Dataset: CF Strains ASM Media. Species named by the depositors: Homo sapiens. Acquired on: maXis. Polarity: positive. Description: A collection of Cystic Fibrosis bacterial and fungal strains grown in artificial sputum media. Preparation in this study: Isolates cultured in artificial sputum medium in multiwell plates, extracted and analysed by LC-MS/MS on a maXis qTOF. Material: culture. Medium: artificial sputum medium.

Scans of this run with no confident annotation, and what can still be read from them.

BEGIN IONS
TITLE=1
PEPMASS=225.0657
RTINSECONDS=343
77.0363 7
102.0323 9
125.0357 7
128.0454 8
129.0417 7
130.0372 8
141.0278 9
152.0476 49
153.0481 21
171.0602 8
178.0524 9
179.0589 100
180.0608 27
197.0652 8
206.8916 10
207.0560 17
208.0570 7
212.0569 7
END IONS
Ion formula C13H9N2O2+; adduct and structure open.

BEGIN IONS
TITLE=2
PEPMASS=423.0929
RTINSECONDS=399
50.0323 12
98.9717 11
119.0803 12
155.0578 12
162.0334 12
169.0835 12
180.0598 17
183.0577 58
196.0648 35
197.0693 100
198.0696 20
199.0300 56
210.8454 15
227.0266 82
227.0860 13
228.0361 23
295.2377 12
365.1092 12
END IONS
By mass alone: 119.0803 C4H11N2O2+. Formula candidates: C12H19N6O9S+ 0.13.

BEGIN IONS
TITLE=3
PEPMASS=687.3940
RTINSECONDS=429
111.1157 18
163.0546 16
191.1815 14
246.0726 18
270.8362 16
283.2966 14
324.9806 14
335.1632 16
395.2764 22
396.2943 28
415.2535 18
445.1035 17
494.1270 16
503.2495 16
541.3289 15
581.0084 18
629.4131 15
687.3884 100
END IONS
Tentative composition C33H60NaO13+. A better scan would help confirm this.

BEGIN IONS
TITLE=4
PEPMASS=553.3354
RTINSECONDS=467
111.0467 5
111.1095 4
130.1555 5
152.8404 5
169.0490 7 C8H9O4+
187.0553 17
203.0561 5 C8H11O6+
211.1296 62 C10H20NaO3+
350.1518 5
357.1870 50 C16H30NaO7+
357.2308 7
357.4391 5
358.1906 20
395.4087 5
407.2769 64 C22H40NaO5+
408.2772 30
409.2890 8
553.3356 100 precursor
END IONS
Tentative composition C28H50NaO9+. Another ion of the same compound would help confirm this.

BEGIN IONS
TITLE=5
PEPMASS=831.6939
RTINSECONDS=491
105.1077 8
141.1274 8 C9H17O+
184.0212 7
184.0742 100
184.1105 6 C6H19NO3P+
185.0758 17
186.0790 6
211.0851 8
315.1902 6
354.2768 7
479.8401 6
510.3338 8
522.0355 6
555.3531 10
577.5201 8
578.3669 6
689.6529 10
776.4173 6
END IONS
Tentative composition C47H96N2O7P+.

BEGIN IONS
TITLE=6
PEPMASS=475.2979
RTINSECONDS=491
80.9445 5
112.0712 5
117.0885 5
119.0845 5 C9H11+
135.1164 7 C10H15+
185.1309 5
206.9922 5
251.0471 100
251.0871 5
252.0502 9
292.0693 9
307.1081 81 C16H20O4P+
308.1092 12
363.1729 41 C20H28O4P+
364.1738 12
365.1768 5
419.2250 6
460.1374 4
END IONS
C28H44O4P+; most likely C28H43O4P as [M+H]+. No structure assigned. Class: Organic phosphoric acids and derivatives.
Possible structures for C28H43O4P [M+H]+ (probability): bis(2,4-ditert-butylphenyl) hydrogen phosphate, CC(C)(C)c1ccc(OP(=O)(O)Oc2ccc(C(C)(C)C)cc2C(C)(C)C)c(C(C)(C)C)c1, p=0.30 | bis(2,6-ditert-butylphenyl) hydrogen phosphate, CC(C)(C)c1cccc(C(C)(C)C)c1OP(=O)(O)Oc1c(C(C)(C)C)cccc1C(C)(C)C, p=0.07 | CC(C)(C)CC(C)(C)c1ccc(OP(=O)(O)Oc2ccc(C(C)(C)CC(C)(C)C)cc2)cc1, p=0.04 | bis(3,5-ditert-butylphenyl) hydrogen phosphate, CC(C)(C)c1cc(OP(=O)(O)Oc2cc(C(C)(C)C)cc(C(C)(C)C)c2)cc(C(C)(C)C)c1, p=0.03 | not listed, p=0.56

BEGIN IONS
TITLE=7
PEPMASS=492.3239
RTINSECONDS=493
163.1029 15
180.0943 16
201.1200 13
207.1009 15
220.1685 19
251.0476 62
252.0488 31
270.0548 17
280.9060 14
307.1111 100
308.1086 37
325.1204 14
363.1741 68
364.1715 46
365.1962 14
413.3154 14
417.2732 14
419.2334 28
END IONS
Tentative composition C30H42N3O3+. A better scan would help confirm this. Much of the strong signal is not assigned to this ion.

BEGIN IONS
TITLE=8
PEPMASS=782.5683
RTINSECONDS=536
86.0944 16
146.9811 63
184.0733 100 C5H15NO4P+
293.1711 17
322.2698 13
408.2148 15
463.3496 15
509.3053 14 C28H46O6P+
577.5172 14 C37H69O4+
597.4704 14
599.5011 18 C39H67O4+
600.5099 18
687.6390 14
722.5413 17
723.4941 30 C41H72O8P+
724.4987 30
726.5775 16 C42H81NO6P+
782.5684 49 precursor
END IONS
Tentatively the lipid PC 36:3;O (C44H82NO9P, [M+H-H2O]+).
